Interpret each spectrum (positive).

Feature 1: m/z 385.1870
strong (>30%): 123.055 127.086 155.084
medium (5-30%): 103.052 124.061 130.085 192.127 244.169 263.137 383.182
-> Precursor loses C2H8NO4P to 244.169. By mass alone: 127.086 C6H11N2O+, 123.055 C6H7N2O+. No formula scored well. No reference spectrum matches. Observed at 183 s.

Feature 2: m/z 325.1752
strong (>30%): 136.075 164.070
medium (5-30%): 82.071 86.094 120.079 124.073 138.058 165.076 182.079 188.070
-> Likely formula C16H24N2O5 ([M+H]+, ion C16H25N2O5+). This scan alone may not settle the call. Observed at 186 s.
Assigned peaks: m/z 164.070 C9H10NO2+ (C7H15NO3 lost) | m/z 136.075 C8H10NO+ (C8H15NO4 lost)

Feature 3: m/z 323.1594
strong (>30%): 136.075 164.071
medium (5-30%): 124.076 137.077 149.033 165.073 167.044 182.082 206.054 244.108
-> Best ion formula, uncertain: C16H23N2O5+. Observed at 189 s.
Assigned peaks: m/z 244.108 C15H16O3+• | m/z 167.044 C7H7N2O3+ (C9H16O2 lost) | m/z 164.071 C9H10NO2+ (C7H13NO3 lost) | m/z 136.075 C8H10NO+ (C8H13NO4 lost) | m/z 124.076 C7H10NO+ (C9H13NO4 lost)

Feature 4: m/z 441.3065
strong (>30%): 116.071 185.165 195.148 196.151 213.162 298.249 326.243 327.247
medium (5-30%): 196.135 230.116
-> Best ion formula, uncertain: C22H41N4O5+. Observed at 189 s.
Assigned peaks: m/z 326.243 C17H32N3O3+ (C5H9NO2 lost) | m/z 298.249 C16H32N3O2+ (C6H9NO3 lost) | m/z 230.116 C12H14N4O+• | m/z 195.148 C11H19N2O+ | m/z 185.165 C10H21N2O+ | m/z 116.071 C5H10NO2+

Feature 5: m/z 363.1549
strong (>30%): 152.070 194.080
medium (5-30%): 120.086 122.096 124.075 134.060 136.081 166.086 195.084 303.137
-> Best ion formula, uncertain: C18H23N2O6+. Observed at 192 s.
Ranked candidates for C18H22N2O6 [M+H]+: CC(=O)OCc1cnc(C)c(O)c1COc1c(C)ncc(CO)c1CO (in silico), p=0.05 | CC(=O)OCc1c(CO)cnc(C)c1OCc1c(CO)cnc(C)c1O (in silico), p=0.03 | CC(=O)OCc1c(COc2c(C)ncc(CO)c2CO)cnc(C)c1O (in silico), p=0.03 | other, p=0.89
Assigned peaks: m/z 194.080 C10H12NO3+ (C8H11NO3 lost) | m/z 166.086 C9H12NO2+ (C9H11NO4 lost) | m/z 152.070 C8H10NO2+ | m/z 134.060 C8H8NO+ | m/z 124.075 C7H10NO+ | m/z 122.096 C8H12N+

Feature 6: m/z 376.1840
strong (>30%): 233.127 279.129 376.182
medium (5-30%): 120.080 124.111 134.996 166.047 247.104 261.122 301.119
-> Best ion formula, uncertain: C17H27N3NaO5+. Another ion of the same compound would help confirm this. Observed at 192 s.

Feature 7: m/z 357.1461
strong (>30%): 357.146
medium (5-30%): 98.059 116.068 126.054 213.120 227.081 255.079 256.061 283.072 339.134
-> Precursor loses H2O to 339.134. No formula scored well. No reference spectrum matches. Observed at 192 s.

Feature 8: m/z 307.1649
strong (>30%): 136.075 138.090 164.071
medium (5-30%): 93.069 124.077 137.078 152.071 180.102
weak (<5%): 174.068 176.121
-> Best ion formula, uncertain: C16H23N2O4+. This scan alone may not settle the call. Observed at 198 s.
Assigned peaks: m/z 180.102 C10H14NO2+ (C6H9NO2 lost) | m/z 164.071 C9H10NO2+ (C7H13NO2 lost) | m/z 138.090 C8H12NO+ (C8H11NO3 lost) | m/z 136.075 C8H10NO+ (C8H13NO3 lost) | m/z 93.069 C7H9+

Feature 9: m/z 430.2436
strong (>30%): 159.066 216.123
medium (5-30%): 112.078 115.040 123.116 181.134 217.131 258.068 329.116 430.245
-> Best ion formula, uncertain: C21H36NO8+. This scan alone may not settle the call. Observed at 202 s.
Assigned peaks: m/z 430.245 precursor | m/z 216.123 C10H18NO4+

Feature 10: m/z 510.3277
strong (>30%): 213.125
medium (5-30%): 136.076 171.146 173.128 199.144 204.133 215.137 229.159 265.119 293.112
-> Best ion formula, uncertain: C25H44N5O6+. Observed at 203 s.
Assigned peaks: m/z 293.112 C14H17N2O5+ | m/z 229.159 C16H21O+ | m/z 213.125 C13H15N3+• | m/z 204.133 C8H18N3O3+ | m/z 199.144 C10H19N2O2+ | m/z 173.128 C8H17N2O2+ | m/z 136.076 C8H10NO+

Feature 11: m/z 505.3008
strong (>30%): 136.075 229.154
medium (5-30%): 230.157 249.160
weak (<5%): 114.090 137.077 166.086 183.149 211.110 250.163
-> [M+H]+ of C26H40N4O6; a weak lead is CCC(C)C(NC(=O)C1CCCN1C(=O)C(NC(=O)C(N)Cc1ccc(O)cc1)C(C)CC)C(=O)O or something close to it. Observed at 204 s.
Ranked candidates for C26H40N4O6 [M+H]+: CCC(C)C(NC(=O)C1CCCN1C(=O)C(NC(=O)C(N)Cc1ccc(O)cc1)C(C)CC)C(=O)O, p=0.38 | CCC(C)C(NC(=O)C1CCCN1C(=O)C(CC(C)C)NC(=O)C(N)Cc1ccc(O)cc1)C(=O)O (in silico), p=0.03 | CCC(C)C(NC(=O)C(N)Cc1ccc(O)cc1)C(=O)N1CCCC1C(=O)NC(CC(C)C)C(=O)O (in silico), p=0.03 | other, p=0.56
Assigned peaks: m/z 249.160 C14H21N2O2+ | m/z 229.154 C11H21N2O3+ | m/z 136.075 C8H10NO+

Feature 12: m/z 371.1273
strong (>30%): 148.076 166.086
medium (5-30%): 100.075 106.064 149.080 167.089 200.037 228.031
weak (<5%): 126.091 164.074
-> By mass alone: 166.086 C9H12NO2+, 106.064 C7H8N+. No formula scored well. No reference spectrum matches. Observed at 204 s.

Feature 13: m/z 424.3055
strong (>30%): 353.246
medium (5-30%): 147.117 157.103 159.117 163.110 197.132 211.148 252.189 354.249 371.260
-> Ion formula C24H42NO5+; adduct and structure open. This scan alone may not settle the call. Observed at 204 s.

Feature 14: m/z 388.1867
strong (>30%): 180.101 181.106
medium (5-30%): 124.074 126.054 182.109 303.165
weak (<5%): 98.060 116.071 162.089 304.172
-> By mass alone: 126.054 C6H8NO2+. Candidate ion formulas, none certain: C20H26N3O5+ (71% of fragment height). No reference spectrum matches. Observed at 211 s.

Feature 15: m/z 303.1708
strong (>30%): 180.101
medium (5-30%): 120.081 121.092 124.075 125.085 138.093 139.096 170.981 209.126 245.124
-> Likely formula C17H22N2O3 ([M+H]+, ion C17H23N2O3+). This scan alone may not settle the call. Observed at 212 s.
Assigned peaks: m/z 180.101 C10H14NO2+ (C7H9NO lost) | m/z 124.075 C7H10NO+ (C10H13NO2 lost) | m/z 120.081 C8H10N+ (C9H13NO3 lost)

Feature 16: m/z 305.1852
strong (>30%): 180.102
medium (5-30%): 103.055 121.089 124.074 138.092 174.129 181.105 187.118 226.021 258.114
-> Likely formula C17H24N2O3 ([M+H]+, ion C17H25N2O3+). Observed at 214 s.
Ranked candidates for C17H24N2O3 [M+H]+: Tilisolol, Cn1cc(OCC(O)CNC(C)(C)C)c2ccccc2c1=O, p=0.47 | other, p=0.53
Assigned peaks: m/z 180.102 C10H14NO2+ (C7H11NO lost) | m/z 138.092 C8H12NO+ (C9H13NO2 lost) | m/z 121.089 C8H11N+• | m/z 103.055 C8H7+

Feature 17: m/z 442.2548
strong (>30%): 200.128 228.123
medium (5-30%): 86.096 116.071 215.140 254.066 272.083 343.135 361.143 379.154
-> Best ion formula, uncertain: C21H36N3O7+. This scan alone may not settle the call. Observed at 215 s.
Ranked candidates for C21H35N3O7 [M+H]+: COC(=O)CCC(=O)NC(CC(C)C)C(=O)NC(C(=O)N1CCCC1C(=O)O)C(C)C, p=0.13 | other, p=0.87
Assigned peaks: m/z 254.066 C11H12NO6+ (C10H24N2O lost) | m/z 228.123 C11H18NO4+ | m/z 200.128 C10H18NO3+ | m/z 116.071 C5H10NO2+ | m/z 86.096 C5H12N+

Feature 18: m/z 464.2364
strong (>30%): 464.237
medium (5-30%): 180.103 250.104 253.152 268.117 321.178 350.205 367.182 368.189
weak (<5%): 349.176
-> Best ion formula, uncertain: C21H35N3NaO7+. Observed at 216 s.
Assigned peaks: m/z 464.237 precursor | m/z 367.182 C16H28N2NaO6+ (C5H7NO lost) | m/z 350.205 C16H29N3NaO4+ (C5H6O3 lost) | m/z 349.176 C18H25N2O5+ (C3H10NNaO2 lost) | m/z 321.178 C15H26N2NaO4+ (C6H9NO3 lost) | m/z 268.117 C13H18NO5+ (C8H17N2NaO2 lost) | m/z 253.152 C11H22N2NaO3+ | m/z 250.104 C11H17NNaO4+

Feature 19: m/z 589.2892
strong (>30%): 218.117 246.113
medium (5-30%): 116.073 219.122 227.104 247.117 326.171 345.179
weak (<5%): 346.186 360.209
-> Best ion formula, uncertain: C29H41N4O9+. Observed at 217 s.

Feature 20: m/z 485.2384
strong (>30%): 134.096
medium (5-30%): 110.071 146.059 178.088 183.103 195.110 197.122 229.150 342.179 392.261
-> By mass alone: 134.096 C9H12N+, 110.071 C5H8N3+. No formula scored well. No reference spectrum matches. Observed at 220 s.

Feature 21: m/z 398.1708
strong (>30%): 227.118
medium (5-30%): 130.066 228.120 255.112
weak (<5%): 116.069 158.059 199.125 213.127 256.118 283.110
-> Likely formula C21H23N3O5 ([M+H]+, ion C21H24N3O5+). Observed at 223 s.
Ranked candidates for C21H23N3O5 [M+H]+: O=C(Cc1c[nH]c2ccccc12)C(=O)N1CCCC1C(=O)N1CCCC1C(=O)O (in silico), p=0.21 | other, p=0.79
Assigned peaks: m/z 255.112 C15H15N2O2+ (C6H9NO3 lost) | m/z 227.118 C14H15N2O+ (C7H9NO4 lost) | m/z 130.066 C9H8N+

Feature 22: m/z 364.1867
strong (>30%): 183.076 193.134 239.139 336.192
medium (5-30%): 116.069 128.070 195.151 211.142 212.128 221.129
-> Precursor loses CO to 336.192. By mass alone: 128.070 C6H10NO2+. No formula scored well. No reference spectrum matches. Observed at 224 s.

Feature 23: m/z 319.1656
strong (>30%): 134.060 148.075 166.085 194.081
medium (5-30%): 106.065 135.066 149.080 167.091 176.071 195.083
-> Likely formula C17H22N2O4 ([M+H]+, ion C17H23N2O4+). Observed at 227 s.
Assigned peaks: m/z 194.081 C10H12NO3+ (C7H11NO lost) | m/z 176.071 C10H10NO2+ (C7H13NO2 lost) | m/z 166.085 C9H12NO2+ (C8H11NO2 lost) | m/z 148.075 C9H10NO+ (C8H13NO3 lost) | m/z 134.060 C8H8NO+ (C9H15NO3 lost) | m/z 106.065 C7H8N+

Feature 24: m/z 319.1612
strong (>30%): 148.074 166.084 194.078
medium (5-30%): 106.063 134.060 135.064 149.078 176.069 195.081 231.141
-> Candidate ion formulas, none certain: C12H23N4O6+ (57% of fragment height). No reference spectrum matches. Observed at 228 s.

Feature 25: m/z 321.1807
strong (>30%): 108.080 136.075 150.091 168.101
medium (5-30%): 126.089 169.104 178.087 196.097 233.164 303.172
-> Likely formula C17H24N2O4 ([M+H]+, ion C17H25N2O4+). Observed at 236 s.
Assigned peaks: m/z 233.164 C14H21N2O+ (C3H4O3 lost) | m/z 196.097 C10H14NO3+ (C7H11NO lost) | m/z 168.101 C9H14NO2+ (C8H11NO2 lost) | m/z 150.091 C9H12NO+ (C8H13NO3 lost) | m/z 136.075 C8H10NO+ (C9H15NO3 lost) | m/z 108.080 C7H10N+

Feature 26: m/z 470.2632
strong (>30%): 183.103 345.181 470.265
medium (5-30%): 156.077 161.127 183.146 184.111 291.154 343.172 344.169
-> No formula scored well. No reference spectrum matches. Observed at 237 s.

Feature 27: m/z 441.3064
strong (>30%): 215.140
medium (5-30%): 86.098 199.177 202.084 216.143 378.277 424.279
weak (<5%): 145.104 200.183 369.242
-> Best ion formula, uncertain: C22H41N4O5+. Observed at 241 s.

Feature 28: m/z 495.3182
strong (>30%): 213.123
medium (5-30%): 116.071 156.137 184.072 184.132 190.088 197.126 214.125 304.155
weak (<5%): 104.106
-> Best ion formula, uncertain: C25H43N4O6+. Observed at 245 s.
Assigned peaks: m/z 304.155 C17H22NO4+ (C8H21N3O2 lost) | m/z 213.123 C10H17N2O3+ | m/z 184.072 C9H12O4+• | m/z 156.137 C9H18NO+ | m/z 116.071 C5H10NO2+

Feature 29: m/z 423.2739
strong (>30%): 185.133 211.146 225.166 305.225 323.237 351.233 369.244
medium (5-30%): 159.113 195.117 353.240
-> Likely formula C24H38O6 ([M+H]+, ion C24H39O6+). Observed at 246 s.

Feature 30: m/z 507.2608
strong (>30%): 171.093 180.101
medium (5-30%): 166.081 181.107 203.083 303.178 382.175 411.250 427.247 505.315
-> No formula scored well. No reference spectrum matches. Observed at 247 s.

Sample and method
Sample origin: Mus musculus
Acquired on: impact
Run details: method: C18 RP-UHPLC, Bruker Maxis Impact, positive ESI; material: caecum tissue; health: healthy; extract: methanol-water (1:1)
Study: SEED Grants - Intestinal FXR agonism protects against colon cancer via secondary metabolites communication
Keywords: SEED Grants, Mouse, GNPS, Metabolomics
